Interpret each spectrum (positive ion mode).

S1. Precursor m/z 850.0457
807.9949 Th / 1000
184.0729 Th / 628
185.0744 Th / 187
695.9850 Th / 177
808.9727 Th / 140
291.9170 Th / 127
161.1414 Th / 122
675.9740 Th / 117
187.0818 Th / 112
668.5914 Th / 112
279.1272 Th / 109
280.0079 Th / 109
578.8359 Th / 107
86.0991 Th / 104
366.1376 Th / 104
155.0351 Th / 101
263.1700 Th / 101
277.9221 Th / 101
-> Precursor loses C3H6 to 807.9949. Formula: undetermined. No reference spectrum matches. RT 11.1 min.

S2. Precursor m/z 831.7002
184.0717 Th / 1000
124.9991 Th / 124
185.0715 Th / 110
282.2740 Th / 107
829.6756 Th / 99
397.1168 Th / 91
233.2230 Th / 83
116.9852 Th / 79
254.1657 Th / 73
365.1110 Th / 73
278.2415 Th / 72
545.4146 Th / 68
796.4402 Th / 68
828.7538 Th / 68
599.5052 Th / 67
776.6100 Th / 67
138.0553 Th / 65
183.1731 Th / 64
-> Small ions: 138.0553 C7H8NO2+. Formula: undetermined. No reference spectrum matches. RT 11.6 min.

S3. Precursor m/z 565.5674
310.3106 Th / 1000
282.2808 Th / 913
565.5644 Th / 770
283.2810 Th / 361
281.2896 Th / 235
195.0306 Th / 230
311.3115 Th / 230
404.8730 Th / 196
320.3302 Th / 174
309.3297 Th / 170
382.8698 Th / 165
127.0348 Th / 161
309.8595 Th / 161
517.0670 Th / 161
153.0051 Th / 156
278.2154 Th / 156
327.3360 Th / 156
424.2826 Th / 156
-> Tentative composition C36H73N2O2+. This spectrum alone may not be enough to confirm it. Some main peaks are unassigned, so the spectrum may be mixed. RT 10.5 min.

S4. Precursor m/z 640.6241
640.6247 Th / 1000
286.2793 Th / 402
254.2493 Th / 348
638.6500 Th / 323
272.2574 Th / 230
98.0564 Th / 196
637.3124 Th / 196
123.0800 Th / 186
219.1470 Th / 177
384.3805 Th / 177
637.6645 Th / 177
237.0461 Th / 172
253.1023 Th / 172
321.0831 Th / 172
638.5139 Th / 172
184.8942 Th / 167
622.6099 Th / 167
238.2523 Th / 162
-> Tentative composition C40H82NO4+. Some main peaks are unassigned, so the spectrum may be mixed. RT 10.8 min.

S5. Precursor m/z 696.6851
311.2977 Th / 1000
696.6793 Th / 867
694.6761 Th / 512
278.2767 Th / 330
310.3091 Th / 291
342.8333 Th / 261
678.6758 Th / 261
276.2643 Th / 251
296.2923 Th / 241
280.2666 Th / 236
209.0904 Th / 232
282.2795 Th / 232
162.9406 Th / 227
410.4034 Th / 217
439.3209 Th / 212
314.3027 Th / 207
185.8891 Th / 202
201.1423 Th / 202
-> Precursor loses H2O to 678.6758. Formula: undetermined. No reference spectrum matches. RT 11.5 min.

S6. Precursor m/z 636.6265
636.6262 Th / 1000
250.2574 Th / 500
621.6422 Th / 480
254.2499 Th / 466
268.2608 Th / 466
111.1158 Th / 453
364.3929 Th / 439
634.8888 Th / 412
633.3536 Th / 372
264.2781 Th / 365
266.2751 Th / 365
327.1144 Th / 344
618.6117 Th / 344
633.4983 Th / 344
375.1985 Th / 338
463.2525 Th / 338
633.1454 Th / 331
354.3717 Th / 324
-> Tentative composition C41H82NO3+. This scan alone may not settle the call. Some main peaks are unassigned, so the spectrum may be mixed. RT 11.9 min.

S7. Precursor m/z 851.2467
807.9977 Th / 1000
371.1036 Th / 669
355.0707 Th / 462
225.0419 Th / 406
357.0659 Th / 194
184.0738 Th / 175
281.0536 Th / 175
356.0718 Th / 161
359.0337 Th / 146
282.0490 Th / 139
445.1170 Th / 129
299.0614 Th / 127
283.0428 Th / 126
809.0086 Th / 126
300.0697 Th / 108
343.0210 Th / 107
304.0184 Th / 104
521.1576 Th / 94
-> Formula: undetermined. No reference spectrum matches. RT 11.6 min.

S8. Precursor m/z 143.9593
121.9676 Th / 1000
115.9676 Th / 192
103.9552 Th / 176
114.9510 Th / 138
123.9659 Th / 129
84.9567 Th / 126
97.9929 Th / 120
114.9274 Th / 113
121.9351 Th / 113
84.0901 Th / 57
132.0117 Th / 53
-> Likely inorganic or metal-containing ion. RT 11.4 min.

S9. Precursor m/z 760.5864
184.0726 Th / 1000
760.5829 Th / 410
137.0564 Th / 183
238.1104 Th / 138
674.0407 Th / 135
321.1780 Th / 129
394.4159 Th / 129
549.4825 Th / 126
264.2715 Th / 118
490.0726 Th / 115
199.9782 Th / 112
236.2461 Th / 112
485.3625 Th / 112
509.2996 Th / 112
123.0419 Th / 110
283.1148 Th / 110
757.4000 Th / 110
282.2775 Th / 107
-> Ion formula C42H83NO8P+; adduct and structure open. RT 12.1 min.

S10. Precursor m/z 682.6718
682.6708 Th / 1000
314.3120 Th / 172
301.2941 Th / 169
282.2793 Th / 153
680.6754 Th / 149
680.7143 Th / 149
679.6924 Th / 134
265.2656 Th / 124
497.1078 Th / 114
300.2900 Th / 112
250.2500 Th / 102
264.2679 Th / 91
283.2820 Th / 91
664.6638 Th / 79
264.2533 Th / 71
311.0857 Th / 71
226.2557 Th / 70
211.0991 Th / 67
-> Tentative composition C43H88NO4+. This ion alone may not settle the call. RT 12.1 min.

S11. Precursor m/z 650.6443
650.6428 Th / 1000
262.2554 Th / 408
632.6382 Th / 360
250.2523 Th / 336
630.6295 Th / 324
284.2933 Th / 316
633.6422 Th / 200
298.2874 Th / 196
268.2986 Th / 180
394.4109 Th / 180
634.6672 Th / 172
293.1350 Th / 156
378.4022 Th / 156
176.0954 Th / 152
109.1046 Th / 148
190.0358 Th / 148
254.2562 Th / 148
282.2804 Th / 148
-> Tentative composition C42H84NO3+. RT 11.5 min.

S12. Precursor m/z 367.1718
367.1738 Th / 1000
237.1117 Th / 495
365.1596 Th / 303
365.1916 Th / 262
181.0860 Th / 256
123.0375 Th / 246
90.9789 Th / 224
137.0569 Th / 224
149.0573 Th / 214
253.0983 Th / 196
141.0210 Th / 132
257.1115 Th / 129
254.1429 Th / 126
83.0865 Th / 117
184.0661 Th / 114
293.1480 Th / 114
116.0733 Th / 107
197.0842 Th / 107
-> Tentative composition C17H28NaO7+. This spectrum alone may not be enough to confirm it. RT 12.3 min.

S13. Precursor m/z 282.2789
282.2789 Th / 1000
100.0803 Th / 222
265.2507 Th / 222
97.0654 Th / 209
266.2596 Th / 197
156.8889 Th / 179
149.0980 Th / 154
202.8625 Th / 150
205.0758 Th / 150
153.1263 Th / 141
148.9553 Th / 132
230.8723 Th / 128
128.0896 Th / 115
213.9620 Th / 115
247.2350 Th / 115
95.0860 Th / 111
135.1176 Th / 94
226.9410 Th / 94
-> Tentative composition C18H36NO+. RT 11.4 min.

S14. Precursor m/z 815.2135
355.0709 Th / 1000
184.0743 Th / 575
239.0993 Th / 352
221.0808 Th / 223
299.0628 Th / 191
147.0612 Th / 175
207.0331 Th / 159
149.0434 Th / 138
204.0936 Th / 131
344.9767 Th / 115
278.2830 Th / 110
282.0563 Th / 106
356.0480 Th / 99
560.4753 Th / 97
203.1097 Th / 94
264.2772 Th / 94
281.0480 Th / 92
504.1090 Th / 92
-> Formula: undetermined. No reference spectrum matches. RT 11.6 min.

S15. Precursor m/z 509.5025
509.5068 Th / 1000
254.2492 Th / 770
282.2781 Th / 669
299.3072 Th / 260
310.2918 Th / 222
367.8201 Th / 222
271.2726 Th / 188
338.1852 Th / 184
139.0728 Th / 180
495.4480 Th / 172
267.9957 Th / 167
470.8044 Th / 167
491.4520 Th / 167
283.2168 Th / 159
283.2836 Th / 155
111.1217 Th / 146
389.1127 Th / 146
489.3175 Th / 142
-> Formula: undetermined. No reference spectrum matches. RT 11.2 min.

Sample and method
Species: Citrus sinensis
Acquired on: maXis 4G
Preparation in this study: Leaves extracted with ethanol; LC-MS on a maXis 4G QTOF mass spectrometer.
Method: maXis 4G LC-MS
Extract: ethanol
Material: leaf
Title: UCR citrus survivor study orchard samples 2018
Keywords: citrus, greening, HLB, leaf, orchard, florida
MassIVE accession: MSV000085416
